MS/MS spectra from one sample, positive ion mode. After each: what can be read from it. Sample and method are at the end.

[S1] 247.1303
70.0656  40 <C4H8N+> / 82.0654  16 <C5H8N+> / 83.0615  13 <C4H7N2+> / 84.0447  49 <C4H6NO+> / 84.0805  20 <C5H10N+> / 85.0291  8 <C4H5O2+>
93.0435  10 / 98.0602  6 <C5H8NO+> / 100.0761  34 <C5H10NO+> / 101.0596  21 <C5H9O2+> / 103.0542  11 <C8H7+> / 110.0721  100
111.0757  14 / 112.0873  17 / 120.0546  8 / 120.0814  30 <C8H10N+> / 124.0860  18 / 125.0713  8 <C6H9N2O+>
126.9975  18 / 127.0872  47 <C6H11N2O+> / 129.1020  6 <C6H13N2O+> / 130.0510  18 <C5H8NO3+> / 136.0796  12 / 138.0917  8 <C8H12NO+>
139.0993  7 / 145.0073  15 / 147.0769  8 <C5H11N2O3+> / 151.1259  9 / 155.0826  23 / 156.0777  19
157.1097  12 / 167.1174  26 <C9H15N2O+ (loss of CH4O4)> / 170.9139  7 / 184.0984  7 <C9H14NO3+ (loss of CH5NO2)> / 195.1128  45 / 230.1025  18 <C10H16NO5+ (loss of NH3)>
Assignment: Ion C10H19N2O5+, likely [M+H]+ of C10H18N2O5; structure open. This scan alone may not settle the call. (p = 0.92). Observed at 25 s.
Candidates for C10H18N2O5 [M+H]+, with the chance of each: 2-(5-aminopentanoylamino)pentanedioic acid, NCCCCC(=O)NC(CCC(=O)O)C(=O)O, p=0.21 | gamma-glutamylvaline, CC(C)C(NC(=O)CCC(N)C(=O)O)C(=O)O, p=0.06 | other, p=0.73

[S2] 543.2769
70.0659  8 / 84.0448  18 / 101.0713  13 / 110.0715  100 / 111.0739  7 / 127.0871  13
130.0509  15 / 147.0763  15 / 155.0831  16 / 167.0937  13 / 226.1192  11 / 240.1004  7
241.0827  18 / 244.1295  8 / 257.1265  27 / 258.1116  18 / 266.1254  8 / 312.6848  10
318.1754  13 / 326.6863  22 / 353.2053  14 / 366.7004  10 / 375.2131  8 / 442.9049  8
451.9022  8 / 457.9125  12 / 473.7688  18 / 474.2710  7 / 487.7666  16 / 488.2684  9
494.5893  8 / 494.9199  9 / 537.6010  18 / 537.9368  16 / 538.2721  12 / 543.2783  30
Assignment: Fragments with one fitting formula: 147.0763 C5H11N2O3+, 101.0713 C4H9N2O+, 84.0448 C4H6NO+, 70.0659 C4H8N+. Possible markers: 84.0448 (glutamate or glutamine fragment). No confident formula. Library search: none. Observed at 43 s.

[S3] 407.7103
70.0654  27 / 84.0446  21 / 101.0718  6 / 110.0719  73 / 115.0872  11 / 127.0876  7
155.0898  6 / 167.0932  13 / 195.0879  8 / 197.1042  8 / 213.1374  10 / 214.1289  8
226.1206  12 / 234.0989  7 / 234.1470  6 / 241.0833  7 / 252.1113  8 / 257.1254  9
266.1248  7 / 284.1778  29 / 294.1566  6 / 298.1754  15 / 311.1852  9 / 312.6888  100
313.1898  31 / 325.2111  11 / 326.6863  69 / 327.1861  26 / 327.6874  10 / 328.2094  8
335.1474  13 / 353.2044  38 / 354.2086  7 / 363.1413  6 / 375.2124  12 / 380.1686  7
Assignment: Fragments with one fitting formula: 115.0872 C5H11N2O+, 101.0718 C4H9N2O+, 84.0446 C4H6NO+, 70.0654 C4H8N+. Possible markers: 84.0446 (glutamate or glutamine fragment), 70.0654 (proline immonium). No confident formula. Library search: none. Observed at 44 s.

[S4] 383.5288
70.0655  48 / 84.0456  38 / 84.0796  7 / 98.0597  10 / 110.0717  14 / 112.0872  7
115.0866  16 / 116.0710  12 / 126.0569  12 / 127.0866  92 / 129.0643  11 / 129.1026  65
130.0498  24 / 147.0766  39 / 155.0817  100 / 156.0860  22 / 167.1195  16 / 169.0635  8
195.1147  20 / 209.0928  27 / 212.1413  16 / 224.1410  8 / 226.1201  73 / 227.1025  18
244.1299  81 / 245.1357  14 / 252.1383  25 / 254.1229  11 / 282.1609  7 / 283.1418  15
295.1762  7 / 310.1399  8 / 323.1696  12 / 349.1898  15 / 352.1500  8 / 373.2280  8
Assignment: Fragments with one fitting formula: 167.1195 C9H15N2O+, 116.0710 C5H10NO2+, 115.0866 C5H11N2O+, 84.0796 C5H10N+, 84.0456 C4H6NO+, 70.0655 C4H8N+. Possible markers: 84.0456 (glutamate or glutamine fragment), 70.0655 (proline immonium). No confident formula. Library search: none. Observed at 50 s.

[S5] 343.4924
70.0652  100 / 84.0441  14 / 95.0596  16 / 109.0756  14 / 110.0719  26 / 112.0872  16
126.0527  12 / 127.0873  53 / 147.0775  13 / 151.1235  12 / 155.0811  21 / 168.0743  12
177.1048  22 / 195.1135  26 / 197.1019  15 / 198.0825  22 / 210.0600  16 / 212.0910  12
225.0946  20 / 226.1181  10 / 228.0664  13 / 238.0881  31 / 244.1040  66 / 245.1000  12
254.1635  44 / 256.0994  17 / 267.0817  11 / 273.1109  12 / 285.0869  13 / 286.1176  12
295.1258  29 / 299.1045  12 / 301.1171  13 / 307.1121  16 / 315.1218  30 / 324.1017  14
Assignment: Fragments with one fitting formula: 70.0652 C4H8N+. Possible markers: 70.0652 (proline immonium). No confident formula. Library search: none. Observed at 51 s.

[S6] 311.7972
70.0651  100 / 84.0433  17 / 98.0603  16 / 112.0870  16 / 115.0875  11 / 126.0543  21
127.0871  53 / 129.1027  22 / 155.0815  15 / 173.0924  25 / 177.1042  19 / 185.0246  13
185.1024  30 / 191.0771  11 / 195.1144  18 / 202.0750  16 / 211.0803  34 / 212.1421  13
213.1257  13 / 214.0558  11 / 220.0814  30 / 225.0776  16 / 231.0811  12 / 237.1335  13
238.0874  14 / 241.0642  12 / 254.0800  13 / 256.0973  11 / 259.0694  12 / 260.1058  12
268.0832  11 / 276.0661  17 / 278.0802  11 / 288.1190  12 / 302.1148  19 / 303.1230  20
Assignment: Fragments with one fitting formula: 70.0651 C4H8N+. Possible markers: 70.0651 (proline immonium). No confident formula. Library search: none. Observed at 55 s.

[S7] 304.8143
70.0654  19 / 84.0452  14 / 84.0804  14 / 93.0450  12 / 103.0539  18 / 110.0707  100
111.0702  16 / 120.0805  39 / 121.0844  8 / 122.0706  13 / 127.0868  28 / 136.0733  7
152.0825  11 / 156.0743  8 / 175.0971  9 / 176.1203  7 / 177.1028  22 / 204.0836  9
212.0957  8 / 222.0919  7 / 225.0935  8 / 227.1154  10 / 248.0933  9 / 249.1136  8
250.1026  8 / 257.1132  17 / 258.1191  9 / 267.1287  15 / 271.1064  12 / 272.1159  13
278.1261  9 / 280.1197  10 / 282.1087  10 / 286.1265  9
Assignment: Fragments with one fitting formula: 84.0804 C5H10N+, 84.0452 C4H6NO+, 70.0654 C4H8N+. Possible markers: 70.0654 (proline immonium). No confident formula. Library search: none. Observed at 79 s.

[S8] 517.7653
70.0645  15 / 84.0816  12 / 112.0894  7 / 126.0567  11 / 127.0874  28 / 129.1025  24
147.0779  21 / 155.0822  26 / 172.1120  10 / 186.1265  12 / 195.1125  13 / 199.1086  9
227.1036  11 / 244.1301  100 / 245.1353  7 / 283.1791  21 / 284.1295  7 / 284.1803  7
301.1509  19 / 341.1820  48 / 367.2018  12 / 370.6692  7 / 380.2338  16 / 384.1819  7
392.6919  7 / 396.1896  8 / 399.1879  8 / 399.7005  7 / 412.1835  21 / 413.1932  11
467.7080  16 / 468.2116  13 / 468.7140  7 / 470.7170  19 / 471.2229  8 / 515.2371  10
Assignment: Fragments with one fitting formula: 126.0567 C6H8NO2+, 84.0816 C5H10N+, 70.0645 C4H8N+. No confident formula. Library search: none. Observed at 84 s.

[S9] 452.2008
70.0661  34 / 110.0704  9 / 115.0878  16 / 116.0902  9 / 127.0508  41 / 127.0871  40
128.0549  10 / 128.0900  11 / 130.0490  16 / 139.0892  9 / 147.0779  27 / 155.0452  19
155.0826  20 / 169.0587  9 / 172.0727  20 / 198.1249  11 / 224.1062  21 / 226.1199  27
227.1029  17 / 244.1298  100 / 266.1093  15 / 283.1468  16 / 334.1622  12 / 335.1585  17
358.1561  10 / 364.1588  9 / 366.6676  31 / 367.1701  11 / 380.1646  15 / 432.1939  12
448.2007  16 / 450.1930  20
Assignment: Losses from the precursor: HF to 432.1939. Fragments with one fitting formula: 115.0878 C5H11N2O+, 70.0661 C4H8N+. Possible markers: 70.0661 (proline immonium). No confident formula. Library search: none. Observed at 87 s.

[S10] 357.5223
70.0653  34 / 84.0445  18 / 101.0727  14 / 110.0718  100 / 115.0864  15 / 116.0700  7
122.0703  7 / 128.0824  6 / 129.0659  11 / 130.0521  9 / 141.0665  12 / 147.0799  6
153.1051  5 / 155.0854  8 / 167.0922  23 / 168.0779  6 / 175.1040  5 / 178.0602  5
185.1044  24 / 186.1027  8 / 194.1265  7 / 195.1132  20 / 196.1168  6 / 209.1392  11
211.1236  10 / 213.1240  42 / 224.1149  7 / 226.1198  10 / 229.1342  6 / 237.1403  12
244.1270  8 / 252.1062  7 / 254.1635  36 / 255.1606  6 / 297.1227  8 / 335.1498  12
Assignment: Fragments with one fitting formula: 116.0700 C5H10NO2+, 115.0864 C5H11N2O+, 101.0727 C4H9N2O+, 70.0653 C4H8N+. Possible markers: 70.0653 (proline immonium). No confident formula. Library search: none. Observed at 90 s.

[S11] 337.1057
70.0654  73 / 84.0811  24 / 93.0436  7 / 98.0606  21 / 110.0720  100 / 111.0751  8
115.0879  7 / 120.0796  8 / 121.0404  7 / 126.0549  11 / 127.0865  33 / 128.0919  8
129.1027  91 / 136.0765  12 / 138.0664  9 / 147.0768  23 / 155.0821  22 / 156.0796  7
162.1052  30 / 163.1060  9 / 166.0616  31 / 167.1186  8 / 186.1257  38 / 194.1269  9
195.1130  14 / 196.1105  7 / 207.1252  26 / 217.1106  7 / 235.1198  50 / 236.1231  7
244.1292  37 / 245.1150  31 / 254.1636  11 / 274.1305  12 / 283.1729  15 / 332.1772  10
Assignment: Fragments with one fitting formula: 115.0879 C5H11N2O+, 84.0811 C5H10N+, 70.0654 C4H8N+. Possible markers: 84.0811 (lysine or pipecolate immonium), 70.0654 (proline immonium). No confident formula. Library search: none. Observed at 100 s.

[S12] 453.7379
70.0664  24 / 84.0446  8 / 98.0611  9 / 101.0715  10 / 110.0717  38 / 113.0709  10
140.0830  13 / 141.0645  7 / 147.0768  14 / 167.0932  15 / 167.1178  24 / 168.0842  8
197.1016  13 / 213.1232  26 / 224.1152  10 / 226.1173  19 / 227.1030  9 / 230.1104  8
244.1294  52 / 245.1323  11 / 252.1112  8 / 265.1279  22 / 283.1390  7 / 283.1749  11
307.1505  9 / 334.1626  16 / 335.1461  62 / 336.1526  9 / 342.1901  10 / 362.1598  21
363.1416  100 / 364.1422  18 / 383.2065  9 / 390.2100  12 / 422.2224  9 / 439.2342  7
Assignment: Fragments with one fitting formula: 101.0715 C4H9N2O+, 84.0446 C4H6NO+, 70.0664 C4H8N+. Possible markers: 70.0664 (proline immonium). No confident formula. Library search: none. Observed at 120 s.

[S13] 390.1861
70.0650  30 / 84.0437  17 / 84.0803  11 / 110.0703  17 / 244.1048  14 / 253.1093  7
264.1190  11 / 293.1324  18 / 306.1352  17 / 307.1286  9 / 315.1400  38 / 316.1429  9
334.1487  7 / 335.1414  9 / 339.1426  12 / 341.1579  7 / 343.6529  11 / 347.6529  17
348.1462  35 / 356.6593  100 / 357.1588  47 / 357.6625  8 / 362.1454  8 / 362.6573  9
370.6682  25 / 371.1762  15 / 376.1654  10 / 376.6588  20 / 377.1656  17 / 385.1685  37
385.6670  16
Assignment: Fragments with one fitting formula: 84.0803 C5H10N+, 70.0650 C4H8N+. Possible markers: 70.0650 (proline immonium). No confident formula. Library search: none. Observed at 132 s.

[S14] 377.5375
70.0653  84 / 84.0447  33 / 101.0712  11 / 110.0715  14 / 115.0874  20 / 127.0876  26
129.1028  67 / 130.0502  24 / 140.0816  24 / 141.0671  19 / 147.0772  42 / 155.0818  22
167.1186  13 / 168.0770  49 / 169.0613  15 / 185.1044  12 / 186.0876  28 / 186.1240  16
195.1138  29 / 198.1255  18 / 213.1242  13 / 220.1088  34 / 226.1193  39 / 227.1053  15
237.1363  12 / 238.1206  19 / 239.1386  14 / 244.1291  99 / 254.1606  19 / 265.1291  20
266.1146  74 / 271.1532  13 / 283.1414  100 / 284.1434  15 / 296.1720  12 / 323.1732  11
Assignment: Fragments with one fitting formula: 130.0502 C5H8NO3+, 115.0874 C5H11N2O+, 101.0712 C4H9N2O+, 84.0447 C4H6NO+, 70.0653 C4H8N+. Possible markers: 84.0447 (glutamate or glutamine fragment), 70.0653 (proline immonium). No confident formula. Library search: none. Observed at 133 s.

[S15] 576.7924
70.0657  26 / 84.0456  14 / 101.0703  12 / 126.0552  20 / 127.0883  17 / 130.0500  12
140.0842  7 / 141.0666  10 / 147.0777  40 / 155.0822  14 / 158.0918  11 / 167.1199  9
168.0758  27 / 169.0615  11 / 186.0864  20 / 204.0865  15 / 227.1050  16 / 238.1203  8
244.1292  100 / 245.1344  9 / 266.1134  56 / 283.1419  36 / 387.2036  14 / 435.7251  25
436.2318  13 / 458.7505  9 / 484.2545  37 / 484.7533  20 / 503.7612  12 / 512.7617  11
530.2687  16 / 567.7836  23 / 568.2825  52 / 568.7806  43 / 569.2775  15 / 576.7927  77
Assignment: Fragments with one fitting formula: 167.1199 C9H15N2O+, 127.0883 C6H11N2O+, 101.0703 C4H9N2O+, 84.0456 C4H6NO+, 70.0657 C4H8N+. Possible markers: 70.0657 (proline immonium). No confident formula. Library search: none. Observed at 134 s.

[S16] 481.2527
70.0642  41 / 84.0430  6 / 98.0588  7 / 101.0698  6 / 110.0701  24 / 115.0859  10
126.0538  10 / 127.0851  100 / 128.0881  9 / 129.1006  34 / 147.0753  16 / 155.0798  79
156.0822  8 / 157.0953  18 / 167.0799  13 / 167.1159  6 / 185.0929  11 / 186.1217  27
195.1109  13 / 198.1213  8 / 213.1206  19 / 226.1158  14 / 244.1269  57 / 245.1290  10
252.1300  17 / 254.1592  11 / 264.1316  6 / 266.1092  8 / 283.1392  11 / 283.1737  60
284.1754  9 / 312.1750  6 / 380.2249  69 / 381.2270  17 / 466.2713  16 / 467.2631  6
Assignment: Fragments with one fitting formula: 115.0859 C5H11N2O+, 101.0698 C4H9N2O+, 70.0642 C4H8N+. Possible markers: 70.0642 (proline immonium). No confident formula. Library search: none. Observed at 153 s.

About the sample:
Species: Homo sapiens
Acquired on: maXis
Study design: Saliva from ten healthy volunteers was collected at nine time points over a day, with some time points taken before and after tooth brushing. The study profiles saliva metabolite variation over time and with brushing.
Material: saliva
Method: Vials
Extract: methanol
Time: time point 4
Title: SEED - Saliva Metabolomics
MassIVE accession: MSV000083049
